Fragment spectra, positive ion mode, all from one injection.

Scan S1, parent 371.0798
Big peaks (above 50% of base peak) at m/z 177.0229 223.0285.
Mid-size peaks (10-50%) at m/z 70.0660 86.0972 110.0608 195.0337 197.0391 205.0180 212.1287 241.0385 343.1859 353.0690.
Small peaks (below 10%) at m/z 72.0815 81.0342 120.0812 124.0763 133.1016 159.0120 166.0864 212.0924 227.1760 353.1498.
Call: Fragment formulas: 241.0385 C10H10ClN2O3+, 223.0285 C10H8ClN2O2+, 195.0337 C9H8ClN2O+, 177.0229 C9H6ClN2+. Best ion formula, uncertain: C19H16ClN2O4+. RT = 8.7 min

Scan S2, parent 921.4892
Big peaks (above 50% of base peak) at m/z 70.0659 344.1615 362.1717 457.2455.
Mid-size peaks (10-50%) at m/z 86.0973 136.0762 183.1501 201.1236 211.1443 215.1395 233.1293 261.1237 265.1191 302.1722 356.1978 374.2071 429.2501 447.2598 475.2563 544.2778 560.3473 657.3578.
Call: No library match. No formula scored well. Fragments with one fitting formula: 136.0762 C8H10NO+, 86.0973 C5H12N+, 70.0659 C4H8N+. RT = 8.7 min

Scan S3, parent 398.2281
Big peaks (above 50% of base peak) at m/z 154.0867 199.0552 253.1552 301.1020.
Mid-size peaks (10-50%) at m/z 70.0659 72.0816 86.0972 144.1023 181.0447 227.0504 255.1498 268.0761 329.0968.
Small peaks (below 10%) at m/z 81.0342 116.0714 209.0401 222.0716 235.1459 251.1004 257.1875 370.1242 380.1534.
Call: Fragments: 253.1552 C13H21N2O3+, 154.0867 C8H12NO2+, 72.0816 C4H10N+. Best ion formula, uncertain: C19H32N3O6+. RT = 8.7 min

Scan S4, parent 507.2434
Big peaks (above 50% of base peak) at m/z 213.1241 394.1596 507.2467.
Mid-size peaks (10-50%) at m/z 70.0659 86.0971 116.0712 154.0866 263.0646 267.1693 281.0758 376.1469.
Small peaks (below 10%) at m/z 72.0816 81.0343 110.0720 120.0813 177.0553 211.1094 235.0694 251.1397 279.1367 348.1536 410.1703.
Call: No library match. No formula scored well. Fragments with one fitting formula: 154.0866 C8H12NO2+, 116.0712 C5H10NO2+, 86.0971 C5H12N+, 81.0343 C5H5O+, 70.0659 C4H8N+. RT = 8.7 min

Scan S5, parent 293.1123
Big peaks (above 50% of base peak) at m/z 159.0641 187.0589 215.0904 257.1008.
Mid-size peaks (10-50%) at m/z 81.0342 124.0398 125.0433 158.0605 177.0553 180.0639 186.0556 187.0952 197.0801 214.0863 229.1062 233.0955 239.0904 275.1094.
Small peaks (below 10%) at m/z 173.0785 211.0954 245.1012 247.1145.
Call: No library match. No formula scored well. Fragments with one fitting formula: 124.0398 C6H6NO2+, 81.0342 C5H5O+. RT = 8.7 min

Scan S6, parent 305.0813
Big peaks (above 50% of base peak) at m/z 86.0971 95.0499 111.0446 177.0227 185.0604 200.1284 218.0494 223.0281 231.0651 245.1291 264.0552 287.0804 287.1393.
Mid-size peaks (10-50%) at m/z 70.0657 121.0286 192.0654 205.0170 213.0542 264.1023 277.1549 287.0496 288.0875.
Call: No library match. No formula scored well. Fragments with one fitting formula: 111.0446 C6H7O2+, 95.0499 C6H7O+, 86.0971 C5H12N+, 70.0657 C4H8N+. RT = 8.7 min

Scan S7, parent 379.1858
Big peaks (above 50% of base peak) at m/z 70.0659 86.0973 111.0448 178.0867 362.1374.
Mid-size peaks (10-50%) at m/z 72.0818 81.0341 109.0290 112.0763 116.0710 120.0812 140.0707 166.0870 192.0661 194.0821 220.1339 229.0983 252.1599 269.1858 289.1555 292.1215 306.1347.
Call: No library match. Ranked ion formulas (unconfirmed): C19H27N2O6+ (84% of fragment height). Fragments with one fitting formula: 120.0812 C8H10N+, 111.0448 C6H7O2+, 86.0973 C5H12N+, 81.0341 C5H5O+, 70.0659 C4H8N+. RT = 8.7 min

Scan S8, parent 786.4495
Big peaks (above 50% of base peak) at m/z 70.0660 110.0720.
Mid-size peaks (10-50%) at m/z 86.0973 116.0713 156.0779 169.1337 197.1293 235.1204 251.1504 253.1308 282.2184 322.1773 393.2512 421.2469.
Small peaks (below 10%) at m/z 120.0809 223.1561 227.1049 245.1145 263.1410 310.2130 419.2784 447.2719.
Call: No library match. No formula scored well. Fragments with one fitting formula: 156.0779 C6H10N3O2+, 116.0713 C5H10NO2+, 110.0720 C5H8N3+, 86.0973 C5H12N+, 70.0660 C4H8N+. RT = 8.7 min

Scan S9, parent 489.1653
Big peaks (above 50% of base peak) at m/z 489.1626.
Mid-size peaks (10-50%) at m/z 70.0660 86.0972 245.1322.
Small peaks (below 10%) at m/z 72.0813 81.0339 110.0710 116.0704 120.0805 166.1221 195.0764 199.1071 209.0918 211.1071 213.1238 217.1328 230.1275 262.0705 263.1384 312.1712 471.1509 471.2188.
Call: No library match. No formula scored well. Fragments with one fitting formula: 86.0972 C5H12N+, 81.0339 C5H5O+, 72.0813 C4H10N+, 70.0660 C4H8N+. RT = 8.8 min

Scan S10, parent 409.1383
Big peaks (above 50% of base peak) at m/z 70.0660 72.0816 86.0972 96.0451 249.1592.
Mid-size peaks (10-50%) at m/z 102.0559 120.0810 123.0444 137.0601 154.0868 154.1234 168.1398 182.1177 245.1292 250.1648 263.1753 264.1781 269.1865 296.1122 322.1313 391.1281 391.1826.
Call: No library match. No formula scored well. Fragments with one fitting formula: 154.1234 C9H16NO+, 96.0451 C5H6NO+, 86.0972 C5H12N+, 72.0816 C4H10N+, 70.0660 C4H8N+. RT = 8.8 min

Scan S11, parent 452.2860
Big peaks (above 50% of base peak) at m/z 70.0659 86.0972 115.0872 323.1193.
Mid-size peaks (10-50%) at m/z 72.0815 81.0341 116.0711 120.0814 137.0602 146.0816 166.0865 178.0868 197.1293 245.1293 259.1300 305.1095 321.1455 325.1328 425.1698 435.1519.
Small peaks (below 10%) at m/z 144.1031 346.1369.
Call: Fragments: 115.0872 C5H11N2O+, 86.0972 C5H12N+, 70.0659 C4H8N+. Best ion formula, uncertain: C22H38N5O5+. RT = 8.8 min

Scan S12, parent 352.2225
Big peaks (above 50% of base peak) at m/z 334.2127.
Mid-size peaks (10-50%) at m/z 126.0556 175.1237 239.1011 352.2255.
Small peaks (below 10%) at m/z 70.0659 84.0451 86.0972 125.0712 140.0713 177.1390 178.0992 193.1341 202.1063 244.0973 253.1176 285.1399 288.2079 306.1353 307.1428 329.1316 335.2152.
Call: Peaks explained: 175.1237 C11H15N2+, 126.0556 C6H8NO2+. C18H30N3O4+; most likely C18H29N3O4 as [M+H]+. No structure assigned. RT = 8.8 min

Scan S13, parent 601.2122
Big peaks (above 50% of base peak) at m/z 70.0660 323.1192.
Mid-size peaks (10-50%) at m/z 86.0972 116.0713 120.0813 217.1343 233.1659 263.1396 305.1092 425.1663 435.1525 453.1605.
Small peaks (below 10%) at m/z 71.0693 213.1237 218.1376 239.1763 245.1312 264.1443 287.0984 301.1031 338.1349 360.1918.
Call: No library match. No formula scored well. Fragments with one fitting formula: 120.0813 C8H10N+, 116.0713 C5H10NO2+, 86.0972 C5H12N+, 70.0660 C4H8N+. RT = 8.8 min

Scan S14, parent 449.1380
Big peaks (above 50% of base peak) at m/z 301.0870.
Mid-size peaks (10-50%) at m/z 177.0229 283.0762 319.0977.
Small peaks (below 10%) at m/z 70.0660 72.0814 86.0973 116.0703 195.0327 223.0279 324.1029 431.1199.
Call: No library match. Ranked ion formulas (unconfirmed): C21H25N2O7S+ (85% of fragment height). Top candidate: [M+H]+ of C21H24N2O7S. If C21H25N2O7S+: fragment formulas: 177.0229 C6H9O4S+, 86.0973 C5H12N+, 70.0660 C4H8N+. RT = 8.8 min

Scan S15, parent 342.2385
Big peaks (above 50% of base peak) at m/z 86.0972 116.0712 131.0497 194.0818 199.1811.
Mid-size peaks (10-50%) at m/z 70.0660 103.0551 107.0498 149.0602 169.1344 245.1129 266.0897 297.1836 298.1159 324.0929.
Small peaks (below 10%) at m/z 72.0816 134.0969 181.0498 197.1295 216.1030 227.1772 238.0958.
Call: Fragments: 199.1811 C11H23N2O+, 116.0712 C5H10NO2+, 86.0972 C5H12N+. C17H32N3O4+; most likely C17H31N3O4 as [M+H]+. No structure assigned. Class: Carboxylic acids and derivatives. RT = 8.8 min.
Possible structures for C17H31N3O4 [M+H]+ (probability): 0.20 Ile-Ile-Pro, CCC(C)C(N)C(=O)NC(C(=O)N1CCCC1C(=O)O)C(C)CC | 0.15 Ile-Leu-Pro, CCC(C)C(N)C(=O)NC(CC(C)C)C(=O)N1CCCC1C(=O)O | 0.13 Leu-Leu-Pro, CC(C)CC(N)C(=O)NC(CC(C)C)C(=O)N1CCCC1C(=O)O | 0.10 Leu-Ile-Pro, CCC(C)C(NC(=O)C(N)CC(C)C)C(=O)N1CCCC1C(=O)O | 0.42 none of these

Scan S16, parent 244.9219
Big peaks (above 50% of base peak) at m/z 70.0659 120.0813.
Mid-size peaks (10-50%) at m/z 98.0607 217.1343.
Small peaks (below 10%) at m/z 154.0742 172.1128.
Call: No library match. No formula scored well. RT = 8.8 min

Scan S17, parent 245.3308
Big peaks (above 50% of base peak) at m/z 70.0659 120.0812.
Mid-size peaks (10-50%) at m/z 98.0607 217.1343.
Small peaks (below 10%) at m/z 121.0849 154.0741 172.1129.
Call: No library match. No formula scored well. RT = 8.8 min

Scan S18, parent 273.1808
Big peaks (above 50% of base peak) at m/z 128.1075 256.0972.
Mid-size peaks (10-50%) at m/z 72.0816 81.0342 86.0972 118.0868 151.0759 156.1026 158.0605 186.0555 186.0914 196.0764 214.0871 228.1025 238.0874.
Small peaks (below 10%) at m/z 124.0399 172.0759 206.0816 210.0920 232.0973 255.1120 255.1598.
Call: Fragment formulas: 156.1026 C8H14NO2+, 128.1075 C7H14NO+, 118.0868 C5H12NO2+, 86.0972 C5H12N+, 81.0342 C5H5O+, 72.0816 C4H10N+. C13H25N2O4+; most likely C13H24N2O4 as [M+H]+. No structure assigned. RT = 8.8 min

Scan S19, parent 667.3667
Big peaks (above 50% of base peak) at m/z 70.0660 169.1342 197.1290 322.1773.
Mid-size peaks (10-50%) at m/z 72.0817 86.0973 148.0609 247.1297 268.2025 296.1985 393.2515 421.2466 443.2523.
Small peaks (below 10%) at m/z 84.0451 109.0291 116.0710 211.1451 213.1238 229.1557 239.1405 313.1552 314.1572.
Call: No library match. No formula scored well. Fragments with one fitting formula: 169.1342 C9H17N2O+, 148.0609 C5H10NO4+, 116.0710 C5H10NO2+, 86.0973 C5H12N+, 70.0660 C4H8N+. RT = 8.8 min

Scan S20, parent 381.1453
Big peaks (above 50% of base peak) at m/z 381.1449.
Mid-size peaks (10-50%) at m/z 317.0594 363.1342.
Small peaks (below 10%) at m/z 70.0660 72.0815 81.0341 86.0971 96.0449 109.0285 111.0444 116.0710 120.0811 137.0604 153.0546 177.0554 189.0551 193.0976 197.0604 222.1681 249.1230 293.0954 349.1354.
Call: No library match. No formula scored well. Fragments with one fitting formula: 120.0811 C8H10N+, 86.0971 C5H12N+, 81.0341 C5H5O+, 72.0815 C4H10N+, 70.0660 C4H8N+. RT = 8.8 min

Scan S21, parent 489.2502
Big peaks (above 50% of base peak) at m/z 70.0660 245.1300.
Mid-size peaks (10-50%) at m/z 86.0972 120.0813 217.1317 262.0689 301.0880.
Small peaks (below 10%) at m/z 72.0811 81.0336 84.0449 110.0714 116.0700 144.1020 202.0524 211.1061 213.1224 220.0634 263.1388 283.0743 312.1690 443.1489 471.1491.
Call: Possibly a dimer of the ion at 245.1300. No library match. No formula scored well. Fragments with one fitting formula: 120.0813 C8H10N+, 86.0972 C5H12N+, 81.0336 C5H5O+, 72.0811 C4H10N+, 70.0660 C4H8N+. RT = 8.8 min

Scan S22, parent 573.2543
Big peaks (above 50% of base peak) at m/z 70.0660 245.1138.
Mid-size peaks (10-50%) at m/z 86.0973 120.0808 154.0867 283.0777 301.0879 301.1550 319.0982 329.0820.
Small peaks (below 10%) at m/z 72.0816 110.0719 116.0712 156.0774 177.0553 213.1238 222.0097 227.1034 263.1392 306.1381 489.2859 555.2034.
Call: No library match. No formula scored well. Fragments with one fitting formula: 154.0867 C8H12NO2+, 120.0808 C8H10N+, 116.0712 C5H10NO2+, 86.0973 C5H12N+, 70.0660 C4H8N+. RT = 8.8 min

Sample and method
Source given for the study: cereal vinegar sediment (food)
Acquired on: Q Exactive HF-X
Material: cereal vinegar sediment
Method: positive mode, HSS T3, Q Exactive HF-X
Extract: 80% methanol
Study: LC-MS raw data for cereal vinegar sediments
Tags: cereal vinegar sediment, LC-MS
Repository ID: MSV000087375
